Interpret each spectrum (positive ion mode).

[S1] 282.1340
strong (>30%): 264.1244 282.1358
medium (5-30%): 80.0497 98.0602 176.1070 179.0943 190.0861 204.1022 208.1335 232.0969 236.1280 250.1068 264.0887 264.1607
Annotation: Ion C14H20NO5+, likely [M+H]+ of C14H19NO5; structure open. RT = 183 s

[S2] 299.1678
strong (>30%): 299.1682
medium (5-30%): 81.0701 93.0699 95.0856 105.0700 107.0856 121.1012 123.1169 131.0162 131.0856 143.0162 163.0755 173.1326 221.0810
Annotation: Ranked ion formulas (unconfirmed): C16H27O3S+ (score 0.65, explains 87%). Under C16H27O3S+: peaks explained: 173.1326 C13H17+, 163.0755 C10H11O2+, 143.0162 C6H7O2S+, 131.0856 C10H11+, 131.0162 C5H7O2S+, 123.1169 C9H15+, 121.1012 C9H13+, 107.0856 C8H11+, 105.0700 C8H9+, 95.0856 C7H11+, 93.0699 C7H9+, 81.0701 C6H9+. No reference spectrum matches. RT = 272 s

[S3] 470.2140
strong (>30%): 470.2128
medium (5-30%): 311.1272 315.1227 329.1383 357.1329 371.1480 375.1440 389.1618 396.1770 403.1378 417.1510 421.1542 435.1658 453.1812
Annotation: No confident formula. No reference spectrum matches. RT = 333 s

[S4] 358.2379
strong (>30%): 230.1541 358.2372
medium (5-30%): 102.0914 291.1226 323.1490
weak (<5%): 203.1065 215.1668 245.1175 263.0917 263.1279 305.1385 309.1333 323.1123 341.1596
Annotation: Small ions: 102.0914 C5H12NO+. Ranked ion formulas (unconfirmed): C22H32NO3+ (score 0.27, explains 40%). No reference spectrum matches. RT = 354 s

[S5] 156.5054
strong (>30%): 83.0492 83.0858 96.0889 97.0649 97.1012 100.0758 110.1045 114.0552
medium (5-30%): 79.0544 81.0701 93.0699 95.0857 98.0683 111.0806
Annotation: No confident formula. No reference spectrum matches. RT = 377 s

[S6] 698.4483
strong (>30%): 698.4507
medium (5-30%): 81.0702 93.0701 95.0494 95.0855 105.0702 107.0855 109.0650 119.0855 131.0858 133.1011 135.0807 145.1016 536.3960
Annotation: Tentative composition C37H64NO11+. RT = 558 s.
Peaks:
81.0702 C6H9+
93.0701 C7H9+
95.0494 C6H7O+
95.0855 C7H11+
105.0702 C8H9+
107.0855 C8H11+
109.0650 C7H9O+
119.0855 C9H11+
131.0858 C10H11+
133.1011 C10H13+
135.0807 C9H11O+
145.1016 C11H13+
536.3960 C31H54NO6+
698.4507 C37H64NO11+ (precursor)

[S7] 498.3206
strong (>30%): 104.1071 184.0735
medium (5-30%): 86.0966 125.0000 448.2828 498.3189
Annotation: Tentatively the lipid LPC 15:0;O (C23H48NO8P, [M+H]+). RT = 573 s.
Peaks:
86.0966 C5H12N+
104.1071 C5H14NO+
125.0000 C2H6O4P+
184.0735 C5H15NO4P+
448.2828 C22H43NO6P+ (loss of CH6O2)
498.3189 C23H49NO8P+ (precursor)

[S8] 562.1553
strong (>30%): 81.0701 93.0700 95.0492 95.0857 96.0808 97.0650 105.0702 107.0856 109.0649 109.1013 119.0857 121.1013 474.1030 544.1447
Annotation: Losses from the precursor: H2O to 544.1447. Ranked ion formulas (unconfirmed): C26H28NO13+ (score 0.86, explains 100%). Under C26H28NO13+: peaks explained: 544.1447 C26H26NO12+, 474.1030 C22H20NO11+, 121.1013 C9H13+, 119.0857 C9H11+, 109.1013 C8H13+, 109.0649 C7H9O+, 107.0856 C8H11+, 105.0702 C8H9+, 97.0650 C6H9O+, 96.0808 C6H10N+, 95.0857 C7H11+, 95.0492 C6H7O+, 93.0700 C7H9+, 81.0701 C6H9+. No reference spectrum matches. RT = 576 s

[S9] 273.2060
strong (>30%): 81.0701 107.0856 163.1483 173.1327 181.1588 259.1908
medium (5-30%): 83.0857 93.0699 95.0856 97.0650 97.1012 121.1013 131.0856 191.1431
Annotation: Ion C15H29O4+, likely [M+H]+ of C15H28O4; structure open. Likely class: Fatty Acyls. RT = 646 s.
Candidates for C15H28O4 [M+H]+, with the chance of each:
Dimethyl brassylate, COC(=O)CCCCCCCCCCCC(=O)OC (15%)
other (85%)
Peaks:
81.0701 C6H9+
83.0857 C6H11+
93.0699 C7H9+
95.0856 C7H11+
97.0650 C6H9O+
97.1012 C7H13+
107.0856 C8H11+
121.1013 C9H13+
131.0856 C10H11+
163.1483 C12H19+
173.1327 C13H17+
181.1588 C12H21O+ (loss of C3H8O3)
191.1431 C13H19O+ (loss of C2H10O3)
259.1908 C14H27O4+ (loss of CH2)

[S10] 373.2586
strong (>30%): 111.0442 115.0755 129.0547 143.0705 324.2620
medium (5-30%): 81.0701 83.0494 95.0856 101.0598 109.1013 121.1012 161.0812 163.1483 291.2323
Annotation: Ion C20H37O6+, likely [M+H]+ of C20H36O6; structure open. Likely class: Fatty Acyls. RT = 653 s.
Peaks:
81.0701 C6H9+
83.0494 C5H7O+
95.0856 C7H11+
101.0598 C5H9O2+
109.1013 C8H13+
111.0442 C6H7O2+
115.0755 C6H11O2+
121.1012 C9H13+
129.0547 C6H9O3+
143.0705 C7H11O3+
161.0812 C7H13O4+
163.1483 C12H19+
291.2323 C19H31O2+ (loss of CH6O4)

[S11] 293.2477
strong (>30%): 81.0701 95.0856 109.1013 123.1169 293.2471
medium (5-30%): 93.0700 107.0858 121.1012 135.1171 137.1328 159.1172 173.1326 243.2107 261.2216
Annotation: Tentatively the lipid FA 18:3 methyl ester (C19H32O2, [M+H]+). RT = 691 s.
Peaks:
81.0701 C6H9+
93.0700 C7H9+
95.0856 C7H11+
107.0858 C8H11+
109.1013 C8H13+
121.1012 C9H13+
123.1169 C9H15+
135.1171 C10H15+
137.1328 C10H17+
159.1172 C12H15+
243.2107 C18H27+ (loss of CH6O2)
261.2216 C18H29O+ (loss of CH4O)
293.2471 C19H33O2+ (precursor)

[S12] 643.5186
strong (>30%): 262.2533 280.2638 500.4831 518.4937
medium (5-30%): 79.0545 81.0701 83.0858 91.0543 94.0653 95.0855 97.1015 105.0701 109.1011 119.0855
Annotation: Ion C36H72N2O5P+, likely [M+H]+ of C36H71N2O5P; structure open. RT = 788 s.
Candidates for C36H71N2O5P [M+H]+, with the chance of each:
CCCCCCCCCC=CCCC=CC(O)C(COP(=O)(O)CCN)NC(=O)CCCCCCCCCCCCCCC (34%)
other (66%)
Peaks:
79.0545 C6H7+
81.0701 C6H9+
83.0858 C6H11+
91.0543 C7H7+
94.0653 C6H8N+
95.0855 C7H11+
97.1015 C7H13+
105.0701 C8H9+
109.1011 C8H13+
119.0855 C9H11+
262.2533 C18H32N+
280.2638 C18H34NO+
500.4831 C34H62NO+
518.4937 C34H64NO2+

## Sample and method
Instrument: Q Exactive
Preparation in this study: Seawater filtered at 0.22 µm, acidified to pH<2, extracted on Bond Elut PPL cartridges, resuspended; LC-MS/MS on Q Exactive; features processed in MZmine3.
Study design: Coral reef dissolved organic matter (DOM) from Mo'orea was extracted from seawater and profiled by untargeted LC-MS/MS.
Run type: standard
Method: Q Exactive LC-MS/MS, PPL extract
Project: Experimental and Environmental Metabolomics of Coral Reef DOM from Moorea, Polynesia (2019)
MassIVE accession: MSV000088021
